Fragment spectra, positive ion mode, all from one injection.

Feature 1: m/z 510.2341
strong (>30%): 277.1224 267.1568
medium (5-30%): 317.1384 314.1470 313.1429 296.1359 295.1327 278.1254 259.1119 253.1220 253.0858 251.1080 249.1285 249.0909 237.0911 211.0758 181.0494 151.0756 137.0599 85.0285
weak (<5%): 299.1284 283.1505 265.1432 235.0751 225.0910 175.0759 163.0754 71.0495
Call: Likely formula C25H32O10 ([M+NH4]+, ion C25H36NO10+). Eluted at 1.9 min.

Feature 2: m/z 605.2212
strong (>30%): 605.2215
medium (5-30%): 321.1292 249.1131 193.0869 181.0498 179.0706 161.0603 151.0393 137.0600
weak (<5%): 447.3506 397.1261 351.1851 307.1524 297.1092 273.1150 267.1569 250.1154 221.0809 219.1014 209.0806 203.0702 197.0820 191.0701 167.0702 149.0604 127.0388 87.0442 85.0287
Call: [M+Na]+ of C28H38O13; a weak lead is Lyoniresinol 9'-glucoside, COc1cc(C2c3c(cc(OC)c(O)c3OC)CC(CO)C2COC2OC(CO)C(O)C(O)C2O)cc(OC)c1O or something close to it. (p = 0.54). Eluted at 2.0 min.
Peaks:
- 605.2215 precursor
- 397.1261 C20H22NaO7+
- 297.1092 C16H18NaO4+
- 267.1569 C13H24NaO4+
- 249.1131 C14H17O4+
- 221.0809 C12H13O4+
- 219.1014 C13H15O3+
- 209.0806 C11H13O4+
- 203.0702 C12H11O3+
- 197.0820 C10H13O4+
- 193.0869 C11H13O3+
- 191.0701 C11H11O3+
- 181.0498 C9H9O4+
- 179.0706 C10H11O3+
- 167.0702 C9H11O3+
- 161.0603 C10H9O2+
- 151.0393 C8H7O3+
- 149.0604 C9H9O2+
- 137.0600 C8H9O2+
- 127.0388 C6H7O3+
- 87.0442 C4H7O2+
- 85.0287 C4H5O2+
Chance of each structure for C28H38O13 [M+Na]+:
- Lyoniresinol 9'-glucoside, COc1cc(C2c3c(cc(OC)c(O)c3OC)CC(CO)C2COC2OC(CO)C(O)C(O)C2O)cc(OC)c1O 36%
- Lyoniresinol 9-glucoside, COc1cc(C2c3c(cc(OC)c(O)c3OC)CC(COC3OC(CO)C(O)C(O)C3O)C2CO)cc(OC)c1O 5%
- not listed 59%

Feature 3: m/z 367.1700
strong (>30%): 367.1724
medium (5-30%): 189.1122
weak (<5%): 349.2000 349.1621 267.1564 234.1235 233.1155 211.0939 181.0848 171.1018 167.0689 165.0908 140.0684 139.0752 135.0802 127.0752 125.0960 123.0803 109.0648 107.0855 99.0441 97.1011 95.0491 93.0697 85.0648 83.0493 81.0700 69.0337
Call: Ion formula probably C17H28NaO7+. This scan alone may not settle the call. (p = 0.59). Eluted at 1.9 min.
Peaks:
- 367.1724 precursor
- 349.1621 C17H26NaO6+ (H2O lost)
- 267.1564 C13H24NaO4+
- 233.1155 C12H18NaO3+
- 211.0939 C9H16NaO4+
- 189.1122 C9H17O4+
- 181.0848 C8H14NaO3+
- 171.1018 C9H15O3+
- 167.0689 C7H12NaO3+
- 165.0908 C10H13O2+
- 139.0752 C8H11O2+
- 135.0802 C9H11O+
- 127.0752 C7H11O2+
- 125.0960 C8H13O+
- 109.0648 C7H9O+
- 107.0855 C8H11+
- 99.0441 C5H7O2+
- 97.1011 C7H13+
- 95.0491 C6H7O+
- 93.0697 C7H9+
- 85.0648 C5H9O+
- 83.0493 C5H7O+
- 81.0700 C6H9+
- 69.0337 C4H5O+

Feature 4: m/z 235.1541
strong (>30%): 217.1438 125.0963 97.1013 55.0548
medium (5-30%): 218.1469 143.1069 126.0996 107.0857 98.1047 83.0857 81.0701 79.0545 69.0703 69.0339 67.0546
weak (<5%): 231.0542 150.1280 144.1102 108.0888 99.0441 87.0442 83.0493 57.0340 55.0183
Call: A weak lead: MG 8:0;O, C11H22O5, [M+H]+. (p = 0.77). Eluted at 2.0 min.
Peaks:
- 217.1438 C11H21O4+ (H2O lost)
- 143.1069 C8H15O2+ (C3H8O3 lost)
- 125.0963 C8H13O+
- 107.0857 C8H11+
- 97.1013 C7H13+
- 83.0857 C6H11+
- 81.0701 C6H9+
- 79.0545 C6H7+
- 69.0703 C5H9+
- 69.0339 C4H5O+
- 67.0546 C5H7+
- 57.0340 C3H5O+
- 55.0548 C4H7+

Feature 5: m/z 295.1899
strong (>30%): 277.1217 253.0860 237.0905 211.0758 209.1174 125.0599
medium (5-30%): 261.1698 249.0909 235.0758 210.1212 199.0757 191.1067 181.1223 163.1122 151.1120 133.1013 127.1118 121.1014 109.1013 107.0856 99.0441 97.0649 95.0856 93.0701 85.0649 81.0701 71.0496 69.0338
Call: Ion formula probably C17H27O4+. (p = 0.81). Eluted at 2.0 min.
Peaks:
- 209.1174 C12H17O3+ (C5H10O lost)
- 191.1067 C12H15O2+
- 181.1223 C11H17O2+
- 163.1122 C11H15O+
- 151.1120 C10H15O+
- 133.1013 C10H13+
- 127.1118 C8H15O+
- 125.0599 C7H9O2+
- 121.1014 C9H13+
- 109.1013 C8H13+
- 107.0856 C8H11+
- 99.0441 C5H7O2+
- 97.0649 C6H9O+
- 95.0856 C7H11+
- 93.0701 C7H9+
- 85.0649 C5H9O+
- 81.0701 C6H9+
- 71.0496 C4H7O+
- 69.0338 C4H5O+

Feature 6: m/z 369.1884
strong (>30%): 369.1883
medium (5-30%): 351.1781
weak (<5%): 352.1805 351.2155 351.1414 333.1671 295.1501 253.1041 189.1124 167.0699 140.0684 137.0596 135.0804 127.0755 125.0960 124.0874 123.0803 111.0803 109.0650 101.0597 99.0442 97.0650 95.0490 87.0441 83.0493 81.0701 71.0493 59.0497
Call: Ion formula probably C17H30NaO7+. (p = 0.59). Eluted at 1.9 min.
Peaks:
- 369.1883 precursor
- 351.1781 C17H28NaO6+ (H2O lost)
- 295.1501 C14H24NaO5+ (C3H6O2 lost)
- 253.1041 C11H18NaO5+
- 189.1124 C9H17O4+
- 167.0699 C9H11O3+
- 137.0596 C8H9O2+
- 135.0804 C9H11O+
- 127.0755 C7H11O2+
- 125.0960 C8H13O+
- 111.0803 C7H11O+
- 109.0650 C7H9O+
- 101.0597 C5H9O2+
- 99.0442 C5H7O2+
- 97.0650 C6H9O+
- 95.0490 C6H7O+
- 87.0441 C4H7O2+
- 83.0493 C5H7O+
- 81.0701 C6H9+
- 71.0493 C4H7O+
- 59.0497 C3H7O+

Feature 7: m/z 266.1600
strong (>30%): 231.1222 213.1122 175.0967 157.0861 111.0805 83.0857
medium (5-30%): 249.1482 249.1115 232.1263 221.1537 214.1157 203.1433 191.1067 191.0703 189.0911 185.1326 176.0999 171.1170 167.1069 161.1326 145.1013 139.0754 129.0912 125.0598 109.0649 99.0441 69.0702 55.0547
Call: A weak lead: MG 8:1;O2, C11H20O6, [M+NH4]+. (p = 0.77). Eluted at 1.9 min.
Peaks:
- 231.1222 C11H19O5+ (H2O + NH3 lost)
- 213.1122 C11H17O4+ (2 H2O + NH3 lost)
- 175.0967 C8H15O4+ (C3H9NO2 lost)
- 167.1069 C10H15O2+ (CH9NO4 lost)
- 157.0861 C8H13O3+
- 139.0754 C8H11O2+
- 129.0912 C7H13O2+
- 125.0598 C7H9O2+
- 111.0805 C7H11O+
- 109.0649 C7H9O+
- 99.0441 C5H7O2+
- 83.0857 C6H11+
- 69.0702 C5H9+
- 55.0547 C4H7+

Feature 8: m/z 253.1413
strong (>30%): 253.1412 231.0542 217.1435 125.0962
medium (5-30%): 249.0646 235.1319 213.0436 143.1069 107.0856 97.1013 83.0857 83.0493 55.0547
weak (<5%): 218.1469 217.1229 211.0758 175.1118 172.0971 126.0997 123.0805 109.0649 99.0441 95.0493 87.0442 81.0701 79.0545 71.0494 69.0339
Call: Ion formula probably C12H22NaO4+. The call may need more than this one scan. (p = 0.61). Eluted at 1.9 min.
Peaks:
- 253.1412 precursor
- 235.1319 C12H20NaO3+ (H2O lost)
- 217.1435 C11H21O4+ (CHNa lost)
- 175.1118 C12H15O+ (H7NaO3 lost)
- 143.1069 C8H15O2+
- 125.0962 C8H13O+
- 109.0649 C7H9O+
- 107.0856 C8H11+
- 99.0441 C5H7O2+
- 97.1013 C7H13+
- 95.0493 C6H7O+
- 87.0442 C4H7O2+
- 83.0857 C6H11+
- 83.0493 C5H7O+
- 81.0701 C6H9+
- 79.0545 C6H7+
- 71.0494 C4H7O+
- 69.0339 C4H5O+
- 55.0547 C4H7+

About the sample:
Organism: Homo sapiens
Mass spectrometer: Q Exactive
Material: arm skin swab
Time: day 1
Method: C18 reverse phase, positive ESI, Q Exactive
Extract: ethanol-water (9:1)
